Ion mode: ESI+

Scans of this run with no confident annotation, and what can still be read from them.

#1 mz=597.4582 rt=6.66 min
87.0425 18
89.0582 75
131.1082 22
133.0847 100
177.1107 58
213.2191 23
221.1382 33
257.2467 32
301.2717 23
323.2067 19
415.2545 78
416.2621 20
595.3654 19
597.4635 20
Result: Ion C31H65O10+, likely [M+H]+ of C31H64O10; structure open.

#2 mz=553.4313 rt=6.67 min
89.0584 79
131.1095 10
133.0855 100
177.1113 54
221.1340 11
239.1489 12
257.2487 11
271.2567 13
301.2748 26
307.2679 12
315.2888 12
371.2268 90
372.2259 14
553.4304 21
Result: Ion C29H61O9+, likely [M+H]+ of C29H60O9; structure open. A better scan would help confirm this. Estimated probability 0.70.

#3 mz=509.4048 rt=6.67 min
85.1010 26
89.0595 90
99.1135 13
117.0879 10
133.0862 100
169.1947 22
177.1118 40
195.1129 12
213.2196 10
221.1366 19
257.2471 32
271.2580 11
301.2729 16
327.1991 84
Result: Fragment formulas: 327.1991 C14H31O8+, 257.2471 C16H33O2+, 85.1010 C6H13+. Ion C27H57O8+, likely [M+H]+ of C27H56O8; structure open. Class: Organooxygen compounds. Estimated probability 0.82.
Chance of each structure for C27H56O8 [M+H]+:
- CCCCCCCCCCCCCOCCOCCOCCOCCOCCOCCOCCO 36%
- CCCCC(CCCC)(CCCC)OCCOCCOCCOCCOCCOCCOCCO 3%
- CCCCCCCC(CCCCC)OCCOCCOCCOCCOCCOCCOCCO 3%
- something else 58%

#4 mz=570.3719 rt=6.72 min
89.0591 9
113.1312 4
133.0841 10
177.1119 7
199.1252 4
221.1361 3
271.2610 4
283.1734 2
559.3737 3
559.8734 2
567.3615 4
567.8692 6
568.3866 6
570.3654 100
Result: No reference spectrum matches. Formula: undetermined. Small ions: 89.0591 C4H9O2+.

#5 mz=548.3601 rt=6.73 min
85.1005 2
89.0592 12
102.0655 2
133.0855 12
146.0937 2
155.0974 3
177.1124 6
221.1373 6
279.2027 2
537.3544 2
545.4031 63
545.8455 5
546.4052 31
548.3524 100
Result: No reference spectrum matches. Formula: undetermined. Small ions: 133.0855 C6H13O3+, 89.0592 C4H9O2+.

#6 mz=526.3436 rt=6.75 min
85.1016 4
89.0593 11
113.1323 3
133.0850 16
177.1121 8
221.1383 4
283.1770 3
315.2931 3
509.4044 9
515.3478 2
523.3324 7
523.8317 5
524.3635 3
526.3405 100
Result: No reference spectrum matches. Formula: undetermined. Small ions: 113.1323 C8H17+, 89.0593 C4H9O2+.

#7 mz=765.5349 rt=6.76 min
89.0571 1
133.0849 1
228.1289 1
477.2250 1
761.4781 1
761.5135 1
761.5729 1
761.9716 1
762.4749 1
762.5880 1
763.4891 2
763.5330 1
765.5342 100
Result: Tentative composition C38H78NaO13+. This ion alone may not settle the call.

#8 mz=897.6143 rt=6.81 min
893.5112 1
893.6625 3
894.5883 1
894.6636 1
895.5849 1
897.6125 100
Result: Tentative composition C44H90NaO16+. This ion alone may not settle the call.

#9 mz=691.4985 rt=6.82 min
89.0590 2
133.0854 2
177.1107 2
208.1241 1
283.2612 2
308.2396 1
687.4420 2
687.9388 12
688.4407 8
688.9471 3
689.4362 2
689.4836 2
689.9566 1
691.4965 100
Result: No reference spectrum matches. Formula: undetermined. Small ions: 133.0854 C6H13O3+, 89.0590 C4H9O2+.

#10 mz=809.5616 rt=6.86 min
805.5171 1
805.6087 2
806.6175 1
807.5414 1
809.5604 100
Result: Tentative composition C40H82NaO14+. This ion alone may not settle the call.

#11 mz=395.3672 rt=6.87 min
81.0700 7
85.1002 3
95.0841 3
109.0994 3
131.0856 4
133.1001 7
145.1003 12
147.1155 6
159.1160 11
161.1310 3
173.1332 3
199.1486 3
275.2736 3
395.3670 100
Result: Peaks explained: 159.1160 C12H15+, 147.1155 C11H15+, 145.1003 C11H13+, 133.1001 C10H13+, 131.0856 C10H11+, 81.0700 C6H9+. Tentative composition C29H47+. Class: Steroids and steroid derivatives. Estimated probability 0.88.
Chance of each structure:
- Ikshusterol, CCC(CCC(C)C1CCC2C3C(O)C=C4CC(O)CCC4(C)C3CCC12C)C(C)C as [M+H-2H2O]+ 19%
- Stigmast-4-ene-3,6-diol, CCC(CCC(C)C1CCC2C3CC(O)C4=CC(O)CCC4(C)C3CCC12C)C(C)C as [M+H-2H2O]+ 4%
- CCC(CCC(C)C1CCC2C3C=CC4=CC=CCC4(C)C3CCC12C)C(C)C as [M+H]+ 4%
- something else 73%

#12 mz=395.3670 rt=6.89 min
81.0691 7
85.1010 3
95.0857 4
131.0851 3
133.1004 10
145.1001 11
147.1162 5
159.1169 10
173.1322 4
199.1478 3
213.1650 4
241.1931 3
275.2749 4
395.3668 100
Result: Tentative composition C29H47+. Class: Steroids and steroid derivatives. Estimated probability 0.88.
Chance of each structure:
- Ikshusterol, CCC(CCC(C)C1CCC2C3C(O)C=C4CC(O)CCC4(C)C3CCC12C)C(C)C as [M+H-2H2O]+ 19%
- Stigmast-4-ene-3,6-diol, CCC(CCC(C)C1CCC2C3CC(O)C4=CC(O)CCC4(C)C3CCC12C)C(C)C as [M+H-2H2O]+ 4%
- CCC(CCC(C)C1CCC2C3C=CC4=CC=CCC4(C)C3CCC12C)C(C)C as [M+H]+ 4%
- something else 73%

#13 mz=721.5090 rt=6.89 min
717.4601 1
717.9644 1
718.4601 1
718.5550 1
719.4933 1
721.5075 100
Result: Tentative composition C36H74NaO12+. This ion alone may not settle the call.

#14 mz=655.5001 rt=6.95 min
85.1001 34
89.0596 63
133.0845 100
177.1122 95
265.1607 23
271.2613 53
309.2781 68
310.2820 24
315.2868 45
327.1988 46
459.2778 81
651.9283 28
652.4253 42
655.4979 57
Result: Ion C34H71O11+, likely [M+H]+ of C34H70O11; structure open. Estimated probability 0.78.

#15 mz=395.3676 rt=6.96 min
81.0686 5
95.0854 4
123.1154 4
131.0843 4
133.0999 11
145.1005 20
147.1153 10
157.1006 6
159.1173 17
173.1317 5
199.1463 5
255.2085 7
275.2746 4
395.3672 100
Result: Tentative composition C29H47+. Class: Steroids and steroid derivatives. Estimated probability 0.88.
Chance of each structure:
- Ikshusterol, CCC(CCC(C)C1CCC2C3C(O)C=C4CC(O)CCC4(C)C3CCC12C)C(C)C as [M+H-2H2O]+ 19%
- Stigmast-4-ene-3,6-diol, CCC(CCC(C)C1CCC2C3CC(O)C4=CC(O)CCC4(C)C3CCC12C)C(C)C as [M+H-2H2O]+ 4%
- CCC(CCC(C)C1CCC2C3C=CC4=CC=CCC4(C)C3CCC12C)C(C)C as [M+H]+ 4%
- something else 73%
